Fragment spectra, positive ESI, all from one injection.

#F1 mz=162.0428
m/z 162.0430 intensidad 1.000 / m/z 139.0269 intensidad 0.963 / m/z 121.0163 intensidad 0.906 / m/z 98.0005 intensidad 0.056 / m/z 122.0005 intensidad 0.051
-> Probably not a sample metabolite as such: calcium adduct ion, CaC2H10N4O2+. Estimated probability 0.67. tR 6.6 min.

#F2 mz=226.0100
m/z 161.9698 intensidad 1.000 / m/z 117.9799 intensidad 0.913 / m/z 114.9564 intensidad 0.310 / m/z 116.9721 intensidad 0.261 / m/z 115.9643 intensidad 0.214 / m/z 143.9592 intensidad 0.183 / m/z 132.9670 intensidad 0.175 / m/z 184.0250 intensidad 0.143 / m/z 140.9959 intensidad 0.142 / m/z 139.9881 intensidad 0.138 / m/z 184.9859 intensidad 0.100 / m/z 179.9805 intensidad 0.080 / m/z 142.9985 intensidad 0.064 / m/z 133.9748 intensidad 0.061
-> Likely inorganic or metal-containing ion. Estimated probability 0.80. tR 6.7 min.

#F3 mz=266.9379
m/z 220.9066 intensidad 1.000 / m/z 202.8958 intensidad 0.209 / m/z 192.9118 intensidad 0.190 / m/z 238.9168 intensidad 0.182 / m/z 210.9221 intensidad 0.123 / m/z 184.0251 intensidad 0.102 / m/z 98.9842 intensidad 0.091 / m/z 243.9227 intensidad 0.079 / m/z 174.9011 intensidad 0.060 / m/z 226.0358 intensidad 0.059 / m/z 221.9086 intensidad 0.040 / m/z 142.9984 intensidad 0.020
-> Likely inorganic or metal-containing ion. Estimated probability 0.80. tR 6.7 min.

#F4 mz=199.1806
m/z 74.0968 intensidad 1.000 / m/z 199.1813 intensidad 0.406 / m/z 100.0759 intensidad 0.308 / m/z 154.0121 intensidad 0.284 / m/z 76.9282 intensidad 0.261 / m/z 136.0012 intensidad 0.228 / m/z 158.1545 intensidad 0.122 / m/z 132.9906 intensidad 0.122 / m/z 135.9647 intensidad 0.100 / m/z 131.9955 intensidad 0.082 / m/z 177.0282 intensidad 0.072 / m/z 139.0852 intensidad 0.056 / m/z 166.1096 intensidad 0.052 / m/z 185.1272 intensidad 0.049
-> Best ion formula, uncertain: C11H23N2O+. Estimated probability 0.52. tR 6.7 min.
Annotated peaks: 74.0968: C4H12N+; 100.0759: C5H10NO+ loss of C6H13N; 158.1545: C9H20NO+ loss of C2H3N; 199.1813: C11H23N2O+ precursor
Structure candidates for C11H22N2O [M+H]+, most likely first: 3-cyclohexyl-1,1-diethylurea, CCN(CC)C(=O)NC1CCCCC1 0.25; something else 0.75

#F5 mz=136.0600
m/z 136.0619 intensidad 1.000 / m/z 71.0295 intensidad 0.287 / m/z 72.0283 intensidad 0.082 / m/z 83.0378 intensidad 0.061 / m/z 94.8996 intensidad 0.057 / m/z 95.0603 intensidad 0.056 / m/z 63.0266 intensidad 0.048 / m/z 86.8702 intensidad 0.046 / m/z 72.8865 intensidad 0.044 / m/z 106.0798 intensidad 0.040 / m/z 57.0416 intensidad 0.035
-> Best ion formula, uncertain: C4H10NO4+. A better scan would help confirm this. tR 6.7 min.

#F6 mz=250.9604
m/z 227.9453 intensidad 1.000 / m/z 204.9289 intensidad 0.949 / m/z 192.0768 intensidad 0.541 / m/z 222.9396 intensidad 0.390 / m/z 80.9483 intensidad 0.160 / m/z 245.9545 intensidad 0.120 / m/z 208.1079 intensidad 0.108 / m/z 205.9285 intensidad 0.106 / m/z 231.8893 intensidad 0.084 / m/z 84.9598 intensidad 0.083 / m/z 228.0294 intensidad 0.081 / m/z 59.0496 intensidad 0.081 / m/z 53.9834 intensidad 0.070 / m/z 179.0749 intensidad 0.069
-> Likely inorganic or metal-containing ion. Estimated probability 0.80. tR 6.7 min.

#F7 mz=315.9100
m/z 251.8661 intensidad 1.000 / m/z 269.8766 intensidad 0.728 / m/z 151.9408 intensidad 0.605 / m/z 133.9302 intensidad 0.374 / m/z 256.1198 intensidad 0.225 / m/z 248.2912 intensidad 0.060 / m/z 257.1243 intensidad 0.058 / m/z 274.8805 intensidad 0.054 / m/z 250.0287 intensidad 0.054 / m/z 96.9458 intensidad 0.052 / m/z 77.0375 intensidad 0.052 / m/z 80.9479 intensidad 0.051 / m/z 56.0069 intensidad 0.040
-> Likely inorganic or metal-containing ion. Estimated probability 0.80. tR 6.8 min.

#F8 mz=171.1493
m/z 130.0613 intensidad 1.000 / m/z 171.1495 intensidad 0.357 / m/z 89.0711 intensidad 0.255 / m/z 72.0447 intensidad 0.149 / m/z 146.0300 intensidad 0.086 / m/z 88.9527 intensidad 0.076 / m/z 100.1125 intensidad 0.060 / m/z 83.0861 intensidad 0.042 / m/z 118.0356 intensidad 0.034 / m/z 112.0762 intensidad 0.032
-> C9H19N2O+; most likely C9H18N2O as [M+H]+. No structure assigned. Much of the strong signal is not assigned to this ion. tR 6.8 min.

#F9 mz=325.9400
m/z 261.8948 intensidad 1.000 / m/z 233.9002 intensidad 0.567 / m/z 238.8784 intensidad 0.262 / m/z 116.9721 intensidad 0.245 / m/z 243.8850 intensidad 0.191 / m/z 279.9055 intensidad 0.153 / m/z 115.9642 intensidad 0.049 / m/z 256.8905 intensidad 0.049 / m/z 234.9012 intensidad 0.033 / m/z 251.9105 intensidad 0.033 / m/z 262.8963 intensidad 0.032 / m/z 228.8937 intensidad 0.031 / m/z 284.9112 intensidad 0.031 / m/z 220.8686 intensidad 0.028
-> Likely inorganic or metal-containing ion. Estimated probability 0.80. tR 6.8 min.

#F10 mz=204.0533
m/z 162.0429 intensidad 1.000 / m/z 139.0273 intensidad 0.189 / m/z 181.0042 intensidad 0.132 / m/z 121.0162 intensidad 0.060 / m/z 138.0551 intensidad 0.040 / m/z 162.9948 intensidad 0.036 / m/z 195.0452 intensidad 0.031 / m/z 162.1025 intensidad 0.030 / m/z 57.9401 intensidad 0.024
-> C8H11KN3O+; most likely C8H11N3O as [M+K]+. No structure assigned. Another ion of the same compound would help confirm this. Estimated probability 0.81. tR 6.9 min.
Annotated peaks: 121.0162: C4H6KN2+ loss of C4H5NO; 139.0273: C4H8KN2O+ loss of C4H3N; 162.0429: C6H9KN3+ loss of C2H2O

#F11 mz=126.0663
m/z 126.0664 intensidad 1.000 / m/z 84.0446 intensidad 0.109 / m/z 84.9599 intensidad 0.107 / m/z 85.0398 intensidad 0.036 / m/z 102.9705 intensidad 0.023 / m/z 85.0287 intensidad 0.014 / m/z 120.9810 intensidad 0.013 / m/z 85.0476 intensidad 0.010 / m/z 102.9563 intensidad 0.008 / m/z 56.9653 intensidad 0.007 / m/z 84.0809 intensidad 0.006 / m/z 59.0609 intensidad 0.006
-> Ion formula C5H8N3O+; adduct and structure open. A better scan would help confirm this. tR 6.9 min.

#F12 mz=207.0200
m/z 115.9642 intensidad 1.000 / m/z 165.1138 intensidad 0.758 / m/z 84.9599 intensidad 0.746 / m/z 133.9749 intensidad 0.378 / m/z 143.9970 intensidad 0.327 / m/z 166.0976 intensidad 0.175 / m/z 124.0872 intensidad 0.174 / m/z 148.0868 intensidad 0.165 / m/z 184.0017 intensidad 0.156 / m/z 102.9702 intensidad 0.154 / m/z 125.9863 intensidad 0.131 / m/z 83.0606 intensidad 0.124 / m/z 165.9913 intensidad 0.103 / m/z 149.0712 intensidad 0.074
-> Probably not a sample metabolite as such: calcium adduct ion, CaC8H9NO3+. Estimated probability 0.66. tR 6.9 min.

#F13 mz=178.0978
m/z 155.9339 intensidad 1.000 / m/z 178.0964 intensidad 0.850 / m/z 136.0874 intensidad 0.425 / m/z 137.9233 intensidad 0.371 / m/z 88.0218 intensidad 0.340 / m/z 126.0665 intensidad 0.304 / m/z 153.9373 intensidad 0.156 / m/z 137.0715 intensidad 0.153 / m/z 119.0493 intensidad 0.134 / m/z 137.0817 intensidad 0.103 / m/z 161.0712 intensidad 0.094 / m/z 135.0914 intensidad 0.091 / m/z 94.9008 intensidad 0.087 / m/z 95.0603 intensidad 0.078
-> Best ion formula, uncertain: C9H12N3O+. tR 6.9 min.

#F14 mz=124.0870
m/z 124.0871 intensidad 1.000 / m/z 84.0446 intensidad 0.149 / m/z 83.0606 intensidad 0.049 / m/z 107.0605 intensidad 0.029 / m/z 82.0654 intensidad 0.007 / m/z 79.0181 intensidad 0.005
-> Ion formula C6H10N3+; adduct and structure open. tR 7.0 min.

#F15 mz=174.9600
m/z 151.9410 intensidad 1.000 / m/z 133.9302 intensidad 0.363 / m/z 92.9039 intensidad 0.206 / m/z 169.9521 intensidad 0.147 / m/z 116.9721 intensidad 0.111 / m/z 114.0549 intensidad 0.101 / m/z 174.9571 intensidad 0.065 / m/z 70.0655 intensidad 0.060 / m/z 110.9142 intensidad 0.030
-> Likely inorganic or metal-containing ion. Estimated probability 0.80. tR 7.0 min.

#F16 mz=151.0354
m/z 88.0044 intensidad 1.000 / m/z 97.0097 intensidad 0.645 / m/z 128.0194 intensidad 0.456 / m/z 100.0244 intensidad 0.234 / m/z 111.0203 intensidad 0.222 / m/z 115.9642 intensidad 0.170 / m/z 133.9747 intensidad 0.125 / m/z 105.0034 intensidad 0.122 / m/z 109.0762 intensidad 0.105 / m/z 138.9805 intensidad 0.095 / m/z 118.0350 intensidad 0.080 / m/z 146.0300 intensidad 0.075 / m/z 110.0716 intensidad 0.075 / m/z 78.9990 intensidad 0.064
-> Probably not a sample metabolite as such: magnesium adduct ion, MgC5H7N2O2+. A better scan would help confirm this. Estimated probability 0.80. tR 7.0 min.

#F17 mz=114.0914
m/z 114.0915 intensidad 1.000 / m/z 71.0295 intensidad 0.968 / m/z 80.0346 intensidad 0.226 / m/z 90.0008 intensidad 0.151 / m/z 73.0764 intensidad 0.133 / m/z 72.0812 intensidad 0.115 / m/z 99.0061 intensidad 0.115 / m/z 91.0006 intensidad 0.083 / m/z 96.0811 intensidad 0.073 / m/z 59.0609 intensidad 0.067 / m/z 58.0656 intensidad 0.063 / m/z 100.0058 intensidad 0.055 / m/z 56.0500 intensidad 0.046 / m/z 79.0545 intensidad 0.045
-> Ion formula C6H12NO+; adduct and structure open. Much of the strong signal is not assigned to this ion. tR 7.0 min.

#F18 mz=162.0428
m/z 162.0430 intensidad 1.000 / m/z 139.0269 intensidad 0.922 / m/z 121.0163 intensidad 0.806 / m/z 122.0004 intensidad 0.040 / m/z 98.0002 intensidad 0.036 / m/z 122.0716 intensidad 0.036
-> Ion formula C6H9KN3+; adduct and structure open. Another ion of the same compound would help confirm this. tR 7.0 min.

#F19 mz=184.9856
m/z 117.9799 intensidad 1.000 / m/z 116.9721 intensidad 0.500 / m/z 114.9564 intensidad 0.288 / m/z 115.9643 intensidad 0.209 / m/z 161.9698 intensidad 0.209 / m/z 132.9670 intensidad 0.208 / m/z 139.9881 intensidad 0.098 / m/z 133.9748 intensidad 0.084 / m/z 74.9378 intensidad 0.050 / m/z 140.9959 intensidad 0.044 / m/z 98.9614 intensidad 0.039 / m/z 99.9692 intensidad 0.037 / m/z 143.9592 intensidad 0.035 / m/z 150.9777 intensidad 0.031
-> Likely inorganic or metal-containing ion. Estimated probability 0.80. tR 7.0 min.

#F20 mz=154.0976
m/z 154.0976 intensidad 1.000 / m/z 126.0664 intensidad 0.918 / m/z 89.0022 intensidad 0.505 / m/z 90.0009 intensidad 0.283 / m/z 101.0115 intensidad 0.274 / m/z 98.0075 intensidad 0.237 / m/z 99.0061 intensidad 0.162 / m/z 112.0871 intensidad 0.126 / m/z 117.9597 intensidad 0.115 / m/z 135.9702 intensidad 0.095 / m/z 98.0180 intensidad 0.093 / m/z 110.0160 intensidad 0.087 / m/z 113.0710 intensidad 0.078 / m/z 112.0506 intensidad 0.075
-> C7H12N3O+; most likely C7H11N3O as [M+H]+. No structure assigned. tR 7.0 min.

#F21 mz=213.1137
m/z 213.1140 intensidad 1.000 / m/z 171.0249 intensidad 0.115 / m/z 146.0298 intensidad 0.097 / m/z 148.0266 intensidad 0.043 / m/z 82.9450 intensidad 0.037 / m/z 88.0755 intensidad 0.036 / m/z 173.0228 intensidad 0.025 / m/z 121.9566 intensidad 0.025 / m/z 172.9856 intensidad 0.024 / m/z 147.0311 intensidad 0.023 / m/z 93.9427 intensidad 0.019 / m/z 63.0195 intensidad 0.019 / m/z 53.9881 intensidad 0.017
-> Ion formula C12H13N4+; adduct and structure open. Another ion of the same compound would help confirm this. tR 7.0 min.

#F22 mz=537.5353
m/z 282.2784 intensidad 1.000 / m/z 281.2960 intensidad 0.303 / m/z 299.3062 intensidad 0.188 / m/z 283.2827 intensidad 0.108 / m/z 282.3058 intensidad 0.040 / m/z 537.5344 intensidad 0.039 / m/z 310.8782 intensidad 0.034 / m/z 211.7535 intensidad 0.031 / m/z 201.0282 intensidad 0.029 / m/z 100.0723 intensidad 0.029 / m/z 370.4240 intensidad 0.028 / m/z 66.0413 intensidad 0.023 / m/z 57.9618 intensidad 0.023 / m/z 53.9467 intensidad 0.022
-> Tentatively N-[2-(hexadecanoylamino)ethyl]hexadecanamide, CCCCCCCCCCCCCCCC(=O)NCCNC(=O)CCCCCCCCCCCCCCC or a related isomer (C34H68N2O2, [M+H]+). Class: Fatty Acyls. Estimated probability 0.67. tR 7.0 min.
Annotated peaks: 281.2960: C18H37N2+; 282.2784: C18H36NO+; 299.3062: C18H39N2O+; 537.5344: C34H69N2O2+ precursor
Structure candidates for C34H68N2O2 [M+H]+, most likely first: N-[2-(hexadecanoylamino)ethyl]hexadecanamide, CCCCCCCCCCCCCCCC(=O)NCCNC(=O)CCCCCCCCCCCCCCC 0.67; something else 0.33

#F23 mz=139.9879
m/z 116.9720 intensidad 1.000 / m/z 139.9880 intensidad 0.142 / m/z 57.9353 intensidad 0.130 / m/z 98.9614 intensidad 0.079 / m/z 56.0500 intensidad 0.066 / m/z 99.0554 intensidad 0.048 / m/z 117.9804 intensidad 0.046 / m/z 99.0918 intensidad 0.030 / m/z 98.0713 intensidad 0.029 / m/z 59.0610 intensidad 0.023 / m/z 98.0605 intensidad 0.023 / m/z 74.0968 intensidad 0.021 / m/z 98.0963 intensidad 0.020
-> Probably not a sample metabolite as such: nickel adduct ion, NiC4H6N2+. Estimated probability 0.60. tR 7.0 min.

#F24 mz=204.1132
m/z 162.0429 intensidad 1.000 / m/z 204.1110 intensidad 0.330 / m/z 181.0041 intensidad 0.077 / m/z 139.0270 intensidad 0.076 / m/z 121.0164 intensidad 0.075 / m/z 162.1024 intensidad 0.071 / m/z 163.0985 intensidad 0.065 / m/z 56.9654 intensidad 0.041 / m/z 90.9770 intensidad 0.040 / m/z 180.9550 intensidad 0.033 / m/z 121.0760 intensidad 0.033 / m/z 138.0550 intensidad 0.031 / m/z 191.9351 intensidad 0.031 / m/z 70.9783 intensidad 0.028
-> Best ion formula, uncertain: C11H14N3O+. This spectrum alone may not be enough to confirm it. Much of the strong signal is not assigned to this ion. tR 7.0 min.

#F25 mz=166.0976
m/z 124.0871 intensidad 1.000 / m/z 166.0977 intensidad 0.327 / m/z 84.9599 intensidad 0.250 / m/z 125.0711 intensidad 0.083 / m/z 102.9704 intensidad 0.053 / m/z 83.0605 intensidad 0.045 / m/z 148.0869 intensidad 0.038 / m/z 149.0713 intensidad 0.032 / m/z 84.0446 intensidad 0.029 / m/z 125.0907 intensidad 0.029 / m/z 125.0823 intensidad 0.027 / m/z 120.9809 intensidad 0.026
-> C8H12N3O+; most likely C8H11N3O as [M+H]+. No structure assigned. Estimated probability 0.87. tR 7.1 min.
Annotated peaks: 83.0605: C4H7N2+ loss of C4H5NO; 124.0871: C6H10N3+ loss of C2H2O; 125.0711: C6H9N2O+ loss of C2H3N; 166.0977: C8H12N3O+ precursor
Structure candidates for C8H11N3O [M+H]+, most likely first: N-(2,4-diaminophenyl)acetamide, CC(=O)Nc1ccc(N)cc1N 0.08; CC(=O)Nc1cnc(C)nc1C (in silico) 0.05; N-(2,5-dimethylpyrimidin-4-yl)acetamide, CC(=O)Nc1nc(C)ncc1C (in silico) 0.03; something else 0.84

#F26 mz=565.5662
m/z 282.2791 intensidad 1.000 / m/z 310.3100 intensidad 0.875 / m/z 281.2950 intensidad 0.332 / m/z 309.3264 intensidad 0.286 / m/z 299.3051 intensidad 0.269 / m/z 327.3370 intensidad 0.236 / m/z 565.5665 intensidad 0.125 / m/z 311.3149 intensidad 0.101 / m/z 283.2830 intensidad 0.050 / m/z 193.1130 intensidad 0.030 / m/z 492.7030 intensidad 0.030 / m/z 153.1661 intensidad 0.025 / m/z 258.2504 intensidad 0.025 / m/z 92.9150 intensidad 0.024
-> Likely N-[2-(hexadecanoylamino)ethyl]octadecanamide, CCCCCCCCCCCCCCCCCC(=O)NCCNC(=O)CCCCCCCCCCCCCCC or a close isomer (C36H72N2O2, [M+H]+). Class: Fatty Acyls. Estimated probability 0.73. tR 7.1 min.
Annotated peaks: 281.2950: C18H37N2+; 282.2791: C18H36NO+; 299.3051: C18H39N2O+; 309.3264: C20H41N2+; 310.3100: C20H40NO+; 327.3370: C20H43N2O+; 565.5665: C36H73N2O2+ precursor
Structure candidates for C36H72N2O2 [M+H]+, most likely first: N-[2-(hexadecanoylamino)ethyl]octadecanamide, CCCCCCCCCCCCCCCCCC(=O)NCCNC(=O)CCCCCCCCCCCCCCC 0.73; something else 0.27

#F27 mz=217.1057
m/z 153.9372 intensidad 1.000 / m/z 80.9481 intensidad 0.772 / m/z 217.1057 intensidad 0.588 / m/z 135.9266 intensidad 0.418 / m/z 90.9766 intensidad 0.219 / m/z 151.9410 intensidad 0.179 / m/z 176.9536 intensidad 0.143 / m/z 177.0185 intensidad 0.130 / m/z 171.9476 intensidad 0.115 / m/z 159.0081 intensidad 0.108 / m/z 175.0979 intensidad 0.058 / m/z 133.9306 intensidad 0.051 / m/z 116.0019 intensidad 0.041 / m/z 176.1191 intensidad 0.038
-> Likely inorganic or metal-containing ion. Estimated probability 0.80. tR 7.1 min.

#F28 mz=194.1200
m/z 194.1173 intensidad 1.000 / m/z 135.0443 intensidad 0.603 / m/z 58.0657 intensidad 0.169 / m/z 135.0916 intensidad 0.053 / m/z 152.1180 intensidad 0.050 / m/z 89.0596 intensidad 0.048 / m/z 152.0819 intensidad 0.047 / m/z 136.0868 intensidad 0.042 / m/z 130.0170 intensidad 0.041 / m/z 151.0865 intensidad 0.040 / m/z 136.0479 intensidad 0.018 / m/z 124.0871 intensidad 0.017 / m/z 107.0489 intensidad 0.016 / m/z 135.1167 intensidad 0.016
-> C11H16NO2+; most likely C11H15NO2 as [M+H]+. No structure assigned. Estimated probability 0.88. tR 7.1 min.
Annotated peaks: 58.0657: C3H8N+; 135.0443: C8H7O2+ loss of C3H9N; 194.1173: C11H16NO2+ precursor

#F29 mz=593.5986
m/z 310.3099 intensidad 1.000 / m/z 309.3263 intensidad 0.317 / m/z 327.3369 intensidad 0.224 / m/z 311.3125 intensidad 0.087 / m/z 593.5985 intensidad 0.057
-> Likely CCCCCCCCCCCCCCCCCC(=O)NCCNC(=O)CCCCCCCCCCCCCCCCC or a close isomer (C38H76N2O2, [M+H]+). Estimated probability 0.75. tR 7.1 min.
Annotated peaks: 309.3263: C20H41N2+; 310.3099: C20H40NO+; 327.3369: C20H43N2O+; 593.5985: C38H77N2O2+ precursor
Structure candidates for C38H76N2O2 [M+H]+, most likely first: CCCCCCCCCCCCCCCCCC(=O)NCCNC(=O)CCCCCCCCCCCCCCCCC 0.75; something else 0.25

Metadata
Source given for the study: environmental samples
Mass spectrometer: Q Exactive
Preparation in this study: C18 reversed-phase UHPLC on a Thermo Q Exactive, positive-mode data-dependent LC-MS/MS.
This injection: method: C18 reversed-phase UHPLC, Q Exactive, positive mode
Title: EMP 500 Metabolomics
